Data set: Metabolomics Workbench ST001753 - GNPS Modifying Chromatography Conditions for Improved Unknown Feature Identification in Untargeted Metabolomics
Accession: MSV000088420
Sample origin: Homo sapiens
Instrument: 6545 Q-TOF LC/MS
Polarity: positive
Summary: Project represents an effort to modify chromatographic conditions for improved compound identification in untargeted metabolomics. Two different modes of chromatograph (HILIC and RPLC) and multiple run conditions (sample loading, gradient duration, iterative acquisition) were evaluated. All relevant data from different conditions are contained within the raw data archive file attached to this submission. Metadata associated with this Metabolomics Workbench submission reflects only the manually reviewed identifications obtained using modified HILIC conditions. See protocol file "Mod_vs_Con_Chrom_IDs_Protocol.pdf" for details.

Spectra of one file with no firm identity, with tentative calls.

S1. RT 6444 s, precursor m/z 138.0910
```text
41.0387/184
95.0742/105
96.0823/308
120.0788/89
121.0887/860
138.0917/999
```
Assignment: Likely formula C8H11NO ([M+H]+, ion C8H12NO+).
Assigned peaks: 41.0387: C3H5+ loss of C5H7NO | 121.0887: C8H11N+• | 138.0917: C8H12NO+ (precursor)
Structure candidates, most likely first: 2,4,6-Trimethylpyridine 1-oxide, Cc1cc(C)[n+]([O-])c(C)c1 as [M+H]+: 25% | 1-hydroxy-2,4,5-trimethylpyridin-1-ium, Cc1cc(C)[n+](O)cc1C as [M]+: 13% | 1-hydroxy-2,3,6-trimethylpyridin-1-ium, Cc1ccc(C)[n+](O)c1C as [M]+: 9% | 1-hydroxy-2,3,4-trimethylpyridin-1-ium, Cc1cc[n+](O)c(C)c1C as [M]+: 7% | 2,3,5-trimethyl-1-oxidopyridin-1-ium, Cc1cc(C)c(C)[n+]([O-])c1 as [M+H]+: 4% | something else: 42%

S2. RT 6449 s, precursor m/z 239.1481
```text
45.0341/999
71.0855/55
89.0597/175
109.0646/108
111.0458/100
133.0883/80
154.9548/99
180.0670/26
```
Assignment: [M+H]+ of C10H22O6; best candidate, uncertain: pentaethylene glycol, OCCOCCOCCOCCOCCO.
Assigned peaks: 45.0341: C2H5O+ | 71.0855: C5H11+ | 89.0597: C4H9O2+ | 109.0646: C7H9O+
Structure candidates for C10H22O6 [M+H]+, most likely first: pentaethylene glycol, OCCOCCOCCOCCOCCO: 64% | something else: 36%

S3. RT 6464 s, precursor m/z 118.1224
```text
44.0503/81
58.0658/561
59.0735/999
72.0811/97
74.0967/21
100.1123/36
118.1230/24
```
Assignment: Likely N,N-Diethylethanolamine, CCN(CC)CCO (C6H15NO, [M+H]+).
Assigned peaks: 44.0503: C2H6N+ loss of C4H10O | 58.0658: C3H8N+ loss of C3H8O | 72.0811: C4H10N+ loss of C2H6O | 118.1230: C6H16NO+ (precursor)
Structure candidates for C6H15NO [M+H]+, most likely first: N,N-Diethylethanolamine, CCN(CC)CCO: 79% | something else: 21%

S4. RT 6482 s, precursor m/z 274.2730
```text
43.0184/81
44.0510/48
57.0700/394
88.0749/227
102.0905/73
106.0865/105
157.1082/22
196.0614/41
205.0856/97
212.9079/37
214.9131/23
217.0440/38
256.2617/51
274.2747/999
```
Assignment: Tentatively Lauryldiethanolamine, CCCCCCCCCCCCN(CCO)CCO or a related isomer (C16H35NO2, [M+H]+).
Assigned peaks: 43.0184: C2H3O+ | 57.0700: C4H9+ | 88.0749: C4H10NO+ | 102.0905: C5H12NO+ | 106.0865: C4H12NO2+ | 256.2617: C16H34NO+ loss of H2O | 274.2747: C16H36NO2+ (precursor)
Structure candidates, most likely first: Lauryldiethanolamine, CCCCCCCCCCCCN(CCO)CCO as [M+H]+: 39% | Palmitic acid, CCCCCCCCCCCCCCCC(=O)O as [M+NH4]+: 10% | something else: 51%

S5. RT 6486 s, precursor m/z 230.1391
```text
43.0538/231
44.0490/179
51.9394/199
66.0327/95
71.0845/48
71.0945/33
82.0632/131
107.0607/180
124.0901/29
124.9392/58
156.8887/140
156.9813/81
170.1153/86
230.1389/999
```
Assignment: Tentative composition C12H16N5+. The call may need more than this one scan.

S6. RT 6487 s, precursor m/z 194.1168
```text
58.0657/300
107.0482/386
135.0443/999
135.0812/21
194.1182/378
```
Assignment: [M]+ of C11H16NO2; best candidate, uncertain: (4-carboxyphenyl)methyl-trimethylazanium, C[N+](C)(C)Cc1ccc(C(=O)O)cc1.
Assigned peaks: 58.0657: C3H8N+ | 107.0482: C7H7O+ loss of C4H9NO | 135.0443: C8H7O2+ loss of C3H9N | 194.1182: C11H16NO2+ (precursor)
Structure candidates for C11H16NO2 [M]+, most likely first: (4-carboxyphenyl)methyl-trimethylazanium, C[N+](C)(C)Cc1ccc(C(=O)O)cc1: 58% | (3-carboxyphenyl)methyl-trimethylazanium, C[N+](C)(C)Cc1cccc(C(=O)O)c1: 6% | something else: 36%

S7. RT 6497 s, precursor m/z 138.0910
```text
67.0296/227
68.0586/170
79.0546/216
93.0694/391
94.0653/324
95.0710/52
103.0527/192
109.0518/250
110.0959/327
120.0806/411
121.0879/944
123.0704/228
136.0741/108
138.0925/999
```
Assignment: Likely formula C8H11NO ([M+H]+, ion C8H12NO+).
Assigned peaks: 79.0546: C6H7+ loss of C2H5NO | 93.0694: C7H9+ loss of CH3NO | 94.0653: C6H8N+ loss of C2H4O | 109.0518: C6H7NO+• | 110.0959: C7H12N+ loss of CO | 120.0806: C8H10N+ loss of H2O | 121.0879: C8H11N+• | 138.0925: C8H12NO+ (precursor)
Structure candidates for C8H11NO [M+H]+, most likely first: N-(4-ethylphenyl)hydroxylamine, CCc1ccc(NO)cc1: 9% | N-(3-ethylphenyl)hydroxylamine, CCc1cccc(NO)c1: 4% | ON=C1CCC2=C1CCC2: 3% | something else: 84%

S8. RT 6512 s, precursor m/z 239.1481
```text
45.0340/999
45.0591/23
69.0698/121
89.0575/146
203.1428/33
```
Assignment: Likely pentaethylene glycol, OCCOCCOCCOCCOCCO (C10H22O6, [M+H]+). Likely class: Organooxygen compounds.
Assigned peaks: 45.0340: C2H5O+ | 69.0698: C5H9+
Structure candidates for C10H22O6 [M+H]+, most likely first: pentaethylene glycol, OCCOCCOCCOCCOCCO: 77% | something else: 23%
